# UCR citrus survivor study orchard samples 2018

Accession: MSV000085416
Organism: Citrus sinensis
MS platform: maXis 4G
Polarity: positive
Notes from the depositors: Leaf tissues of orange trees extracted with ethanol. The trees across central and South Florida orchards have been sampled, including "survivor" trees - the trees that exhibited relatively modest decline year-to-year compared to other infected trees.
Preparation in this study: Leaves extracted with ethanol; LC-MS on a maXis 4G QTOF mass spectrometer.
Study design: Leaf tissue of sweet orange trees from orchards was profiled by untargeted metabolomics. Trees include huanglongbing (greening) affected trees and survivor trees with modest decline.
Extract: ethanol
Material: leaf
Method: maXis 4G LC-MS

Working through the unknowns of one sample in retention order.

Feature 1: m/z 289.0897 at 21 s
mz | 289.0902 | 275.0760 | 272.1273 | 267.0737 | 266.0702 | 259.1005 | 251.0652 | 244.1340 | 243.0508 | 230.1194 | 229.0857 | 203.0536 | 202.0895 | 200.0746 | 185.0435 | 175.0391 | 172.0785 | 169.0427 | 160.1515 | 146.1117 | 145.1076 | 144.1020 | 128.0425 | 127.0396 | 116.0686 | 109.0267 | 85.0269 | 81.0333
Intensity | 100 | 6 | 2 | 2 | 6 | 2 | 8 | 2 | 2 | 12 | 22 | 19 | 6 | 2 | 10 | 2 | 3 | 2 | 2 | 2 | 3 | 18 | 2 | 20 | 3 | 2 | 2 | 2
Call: Likely formula C10H18O8 ([M+Na]+, ion C10H18NaO8+).

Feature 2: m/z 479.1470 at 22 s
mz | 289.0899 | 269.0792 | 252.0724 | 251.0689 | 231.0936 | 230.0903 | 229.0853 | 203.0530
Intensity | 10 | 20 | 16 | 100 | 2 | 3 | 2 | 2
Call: Composition C28H24NaO6+; not identified further.

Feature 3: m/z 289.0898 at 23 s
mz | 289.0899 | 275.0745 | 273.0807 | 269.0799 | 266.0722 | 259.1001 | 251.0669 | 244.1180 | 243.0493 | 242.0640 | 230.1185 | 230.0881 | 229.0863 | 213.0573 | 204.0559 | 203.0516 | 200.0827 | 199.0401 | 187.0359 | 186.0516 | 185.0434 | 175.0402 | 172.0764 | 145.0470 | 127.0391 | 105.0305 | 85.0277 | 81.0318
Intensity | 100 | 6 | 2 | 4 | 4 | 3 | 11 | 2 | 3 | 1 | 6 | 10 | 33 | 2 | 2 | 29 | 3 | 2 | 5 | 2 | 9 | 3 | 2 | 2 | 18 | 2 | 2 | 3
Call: Likely formula C10H18O8 ([M+Na]+, ion C10H18NaO8+).

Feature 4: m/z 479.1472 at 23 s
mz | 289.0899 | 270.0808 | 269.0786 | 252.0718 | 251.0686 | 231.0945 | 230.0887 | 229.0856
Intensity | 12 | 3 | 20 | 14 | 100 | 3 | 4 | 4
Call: Composition C28H24NaO6+; not identified further.

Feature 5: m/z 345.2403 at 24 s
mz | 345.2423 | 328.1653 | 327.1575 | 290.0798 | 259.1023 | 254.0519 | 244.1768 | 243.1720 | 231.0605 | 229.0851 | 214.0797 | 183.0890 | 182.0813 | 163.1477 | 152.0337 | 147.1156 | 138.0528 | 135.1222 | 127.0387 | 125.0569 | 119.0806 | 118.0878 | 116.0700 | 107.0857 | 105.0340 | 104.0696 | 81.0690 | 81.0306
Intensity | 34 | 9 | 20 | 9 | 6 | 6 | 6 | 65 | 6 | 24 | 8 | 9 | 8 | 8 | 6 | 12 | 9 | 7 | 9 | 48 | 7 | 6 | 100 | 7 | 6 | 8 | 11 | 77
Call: Best ion formula, uncertain: C20H34NaO3+. This scan alone may not settle the call.
Peak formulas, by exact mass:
- 345.2423 C20H34NaO3+ (precursor)
- 243.1720 C15H24NaO+
- 163.1477 C12H19+
- 127.0387 C6H7O3+
- 125.0569 C5H10NaO2+
- 107.0857 C8H11+
- 105.0340 C7H5O+
- 81.0690 C6H9+
- 81.0306 C3H6NaO+

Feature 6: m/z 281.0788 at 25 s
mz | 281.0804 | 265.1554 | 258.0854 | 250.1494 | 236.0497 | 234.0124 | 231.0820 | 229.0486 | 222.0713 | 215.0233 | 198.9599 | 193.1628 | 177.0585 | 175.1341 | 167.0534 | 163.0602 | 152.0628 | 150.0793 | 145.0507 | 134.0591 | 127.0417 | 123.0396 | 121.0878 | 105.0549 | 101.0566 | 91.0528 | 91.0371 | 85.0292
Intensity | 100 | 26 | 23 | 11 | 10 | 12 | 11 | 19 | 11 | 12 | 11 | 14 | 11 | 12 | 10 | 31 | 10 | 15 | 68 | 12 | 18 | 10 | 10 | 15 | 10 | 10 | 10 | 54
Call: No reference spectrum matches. No confident formula. Fragments with one fitting formula: 163.0602 C6H11O5+, 145.0507 C7H5N4+, 105.0549 C4H9O3+.

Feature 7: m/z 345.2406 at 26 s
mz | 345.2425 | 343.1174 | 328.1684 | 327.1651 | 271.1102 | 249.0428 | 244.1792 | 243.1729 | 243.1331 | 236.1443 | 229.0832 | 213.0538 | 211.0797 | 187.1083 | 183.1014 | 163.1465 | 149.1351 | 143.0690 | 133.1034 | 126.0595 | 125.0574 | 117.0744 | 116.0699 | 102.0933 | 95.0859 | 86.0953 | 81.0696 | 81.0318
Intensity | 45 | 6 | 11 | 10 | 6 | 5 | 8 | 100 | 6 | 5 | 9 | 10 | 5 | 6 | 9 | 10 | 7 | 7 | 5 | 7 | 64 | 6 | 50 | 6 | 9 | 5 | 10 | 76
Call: Best ion formula, uncertain: C20H34NaO3+.

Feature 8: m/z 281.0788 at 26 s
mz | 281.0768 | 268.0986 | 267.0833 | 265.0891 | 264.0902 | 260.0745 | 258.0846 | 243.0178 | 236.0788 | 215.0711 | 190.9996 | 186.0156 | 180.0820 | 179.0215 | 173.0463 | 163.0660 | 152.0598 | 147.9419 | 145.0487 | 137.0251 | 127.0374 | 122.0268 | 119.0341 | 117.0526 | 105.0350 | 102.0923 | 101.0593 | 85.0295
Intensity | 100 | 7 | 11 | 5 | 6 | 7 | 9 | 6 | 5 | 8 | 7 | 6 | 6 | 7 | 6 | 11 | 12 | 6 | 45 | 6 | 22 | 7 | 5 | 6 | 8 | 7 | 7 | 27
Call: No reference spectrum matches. No confident formula. Fragments with one fitting formula: 119.0341 C4H7O4+, 101.0593 C5H9O2+.

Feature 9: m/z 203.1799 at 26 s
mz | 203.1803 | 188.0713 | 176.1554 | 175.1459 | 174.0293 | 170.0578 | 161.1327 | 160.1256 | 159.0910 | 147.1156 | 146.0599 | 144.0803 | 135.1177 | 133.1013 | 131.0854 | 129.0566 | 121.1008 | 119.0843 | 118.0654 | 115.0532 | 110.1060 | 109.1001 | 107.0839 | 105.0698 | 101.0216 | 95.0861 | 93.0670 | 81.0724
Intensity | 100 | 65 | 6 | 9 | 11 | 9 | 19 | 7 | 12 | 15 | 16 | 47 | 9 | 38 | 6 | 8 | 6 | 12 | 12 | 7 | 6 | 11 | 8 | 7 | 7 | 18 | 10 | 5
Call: Composition C15H23+; not identified further. This scan alone may not settle the call.

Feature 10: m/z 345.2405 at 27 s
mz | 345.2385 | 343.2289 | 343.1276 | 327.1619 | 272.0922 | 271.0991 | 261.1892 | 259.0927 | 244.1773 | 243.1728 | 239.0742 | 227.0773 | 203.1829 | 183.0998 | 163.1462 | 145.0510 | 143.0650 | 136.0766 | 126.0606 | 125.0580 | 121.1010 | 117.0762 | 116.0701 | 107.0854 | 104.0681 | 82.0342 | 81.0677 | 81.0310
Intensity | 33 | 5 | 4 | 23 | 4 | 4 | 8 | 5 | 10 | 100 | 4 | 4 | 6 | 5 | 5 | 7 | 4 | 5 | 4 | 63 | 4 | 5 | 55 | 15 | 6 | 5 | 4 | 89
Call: Best ion formula, uncertain: C20H34NaO3+. This scan alone may not settle the call.

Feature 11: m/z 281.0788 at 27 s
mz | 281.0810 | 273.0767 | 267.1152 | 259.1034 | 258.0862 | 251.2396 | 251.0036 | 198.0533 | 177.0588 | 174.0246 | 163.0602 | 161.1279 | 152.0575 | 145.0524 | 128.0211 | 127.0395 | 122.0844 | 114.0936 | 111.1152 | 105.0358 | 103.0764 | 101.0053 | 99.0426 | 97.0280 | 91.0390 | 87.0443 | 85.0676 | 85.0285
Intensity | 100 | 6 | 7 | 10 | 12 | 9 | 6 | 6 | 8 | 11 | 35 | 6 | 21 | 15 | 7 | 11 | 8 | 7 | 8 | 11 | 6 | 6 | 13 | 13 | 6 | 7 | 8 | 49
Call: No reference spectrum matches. No confident formula. Fragments with one fitting formula: 163.0602 C6H11O5+, 161.1279 C7H17N2O2+, 97.0280 C5H5O2+, 91.0390 C3H7O3+, 87.0443 C4H7O2+, 85.0285 C4H5O2+.

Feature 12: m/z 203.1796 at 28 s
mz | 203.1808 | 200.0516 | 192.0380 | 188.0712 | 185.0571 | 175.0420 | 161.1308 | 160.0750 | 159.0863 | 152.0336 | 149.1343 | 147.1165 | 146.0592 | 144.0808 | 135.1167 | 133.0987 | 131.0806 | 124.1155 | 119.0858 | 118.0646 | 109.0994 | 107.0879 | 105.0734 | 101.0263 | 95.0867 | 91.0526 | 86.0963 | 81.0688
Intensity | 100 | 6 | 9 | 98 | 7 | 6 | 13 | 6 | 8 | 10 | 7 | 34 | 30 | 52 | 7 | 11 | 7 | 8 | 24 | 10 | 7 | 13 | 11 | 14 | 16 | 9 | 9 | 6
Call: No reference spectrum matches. No confident formula. Neutral losses: C4H8 to 147.1165. Fragments with one fitting formula: 147.1165 C11H15+, 135.1167 C10H15+, 119.0858 C9H11+.

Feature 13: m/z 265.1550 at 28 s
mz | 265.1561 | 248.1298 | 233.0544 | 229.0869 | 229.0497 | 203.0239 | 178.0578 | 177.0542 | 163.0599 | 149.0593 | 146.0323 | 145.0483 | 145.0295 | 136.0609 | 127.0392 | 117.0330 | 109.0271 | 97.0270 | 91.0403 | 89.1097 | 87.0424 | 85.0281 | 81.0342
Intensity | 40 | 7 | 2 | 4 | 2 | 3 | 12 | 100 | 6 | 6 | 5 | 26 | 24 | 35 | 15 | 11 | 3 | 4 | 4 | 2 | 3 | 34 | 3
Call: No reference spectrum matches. No confident formula. Fragments with one fitting formula: 127.0392 C6H7O3+, 85.0281 C4H5O2+.

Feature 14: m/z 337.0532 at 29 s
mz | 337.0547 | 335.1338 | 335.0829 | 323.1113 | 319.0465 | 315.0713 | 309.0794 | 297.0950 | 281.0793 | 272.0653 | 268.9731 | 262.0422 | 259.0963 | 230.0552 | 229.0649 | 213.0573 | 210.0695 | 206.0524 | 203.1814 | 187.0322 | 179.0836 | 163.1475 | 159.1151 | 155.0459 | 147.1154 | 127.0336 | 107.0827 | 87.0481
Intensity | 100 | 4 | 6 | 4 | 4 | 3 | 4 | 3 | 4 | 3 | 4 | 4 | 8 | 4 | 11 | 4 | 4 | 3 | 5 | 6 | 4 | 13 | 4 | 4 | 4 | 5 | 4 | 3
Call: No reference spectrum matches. No confident formula.

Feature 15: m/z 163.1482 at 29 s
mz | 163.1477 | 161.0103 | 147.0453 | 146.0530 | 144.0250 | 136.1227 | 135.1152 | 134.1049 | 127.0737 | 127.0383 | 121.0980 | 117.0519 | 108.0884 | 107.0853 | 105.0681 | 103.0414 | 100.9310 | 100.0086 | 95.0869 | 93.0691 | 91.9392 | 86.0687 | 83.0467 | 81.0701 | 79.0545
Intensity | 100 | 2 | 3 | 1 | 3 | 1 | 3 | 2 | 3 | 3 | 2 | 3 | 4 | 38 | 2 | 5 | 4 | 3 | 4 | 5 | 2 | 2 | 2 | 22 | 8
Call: Composition C12H19+; not identified further. This scan alone may not settle the call.
Peak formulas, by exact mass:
- 163.1477 C12H19+ (precursor)
- 107.0853 C8H11+ (loss of C4H8)
- 93.0691 C7H9+ (loss of C5H10)
- 81.0701 C6H9+ (loss of C6H10)
- 79.0545 C6H7+ (loss of C6H12)

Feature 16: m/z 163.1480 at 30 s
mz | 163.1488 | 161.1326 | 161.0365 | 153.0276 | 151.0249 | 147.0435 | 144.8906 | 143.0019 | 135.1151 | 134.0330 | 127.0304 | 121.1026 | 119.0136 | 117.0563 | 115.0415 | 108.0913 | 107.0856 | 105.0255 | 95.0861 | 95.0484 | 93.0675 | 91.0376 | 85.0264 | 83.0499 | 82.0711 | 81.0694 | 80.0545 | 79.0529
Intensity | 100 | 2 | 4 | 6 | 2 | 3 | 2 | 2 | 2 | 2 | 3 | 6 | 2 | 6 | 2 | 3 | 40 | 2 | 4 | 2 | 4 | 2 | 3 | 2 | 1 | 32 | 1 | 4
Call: Composition C12H19+; not identified further. This scan alone may not settle the call.
Peak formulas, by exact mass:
- 163.1488 C12H19+ (precursor)
- 107.0856 C8H11+ (loss of C4H8)
- 95.0861 C7H11+ (loss of C5H8)
- 81.0694 C6H9+ (loss of C6H10)

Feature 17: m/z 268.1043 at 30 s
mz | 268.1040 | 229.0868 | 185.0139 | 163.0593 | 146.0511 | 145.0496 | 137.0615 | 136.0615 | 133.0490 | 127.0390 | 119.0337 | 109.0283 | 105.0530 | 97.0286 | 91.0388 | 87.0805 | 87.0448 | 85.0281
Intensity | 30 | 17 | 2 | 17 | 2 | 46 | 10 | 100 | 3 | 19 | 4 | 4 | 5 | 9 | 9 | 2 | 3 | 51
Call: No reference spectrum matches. Tentative formulas, best first: C10H14N5O4+ (71% of fragment height). Top candidate: [M+H]+ of C10H13N5O4. Assuming C10H14N5O4+: main product ions: 145.0496 C6H9O4+, 136.0615 C5H6N5+, 127.0390 C6H7O3+, 119.0337 C4H7O4+, 109.0283 C6H5O2+, 97.0286 C5H5O2+, 91.0388 C3H7O3+, 85.0281 C4H5O2+. Neutral losses: C5H8O4 to 136.0615.

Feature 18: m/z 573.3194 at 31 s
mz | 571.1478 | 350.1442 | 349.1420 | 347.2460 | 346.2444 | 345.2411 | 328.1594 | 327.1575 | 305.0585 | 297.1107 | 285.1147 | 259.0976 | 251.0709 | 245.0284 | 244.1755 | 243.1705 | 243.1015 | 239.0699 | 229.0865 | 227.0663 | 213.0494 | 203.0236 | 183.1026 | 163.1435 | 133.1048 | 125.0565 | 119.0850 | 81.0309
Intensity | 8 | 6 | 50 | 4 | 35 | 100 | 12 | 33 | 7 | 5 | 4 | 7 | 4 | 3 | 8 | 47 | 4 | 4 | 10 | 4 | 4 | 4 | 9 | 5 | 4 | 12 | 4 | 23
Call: Best ion formula, uncertain: C34H46NaO6+.
Peak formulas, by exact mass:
- 349.1420 C22H21O4+
- 345.2411 C22H33O3+
- 239.0699 C15H11O3+
- 229.0865 C14H13O3+
- 125.0565 C5H10NaO2+
- 81.0309 C3H6NaO+

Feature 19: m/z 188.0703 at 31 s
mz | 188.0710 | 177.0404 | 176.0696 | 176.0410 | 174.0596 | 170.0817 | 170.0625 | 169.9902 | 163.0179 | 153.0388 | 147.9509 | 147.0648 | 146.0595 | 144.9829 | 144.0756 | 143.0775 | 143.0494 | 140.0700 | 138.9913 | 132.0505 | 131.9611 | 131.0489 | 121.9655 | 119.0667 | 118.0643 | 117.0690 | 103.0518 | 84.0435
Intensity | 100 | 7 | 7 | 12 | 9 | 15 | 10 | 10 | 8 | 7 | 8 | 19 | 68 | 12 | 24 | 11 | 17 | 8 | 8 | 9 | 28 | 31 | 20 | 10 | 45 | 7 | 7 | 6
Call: Composition C11H10NO2+; not identified further.
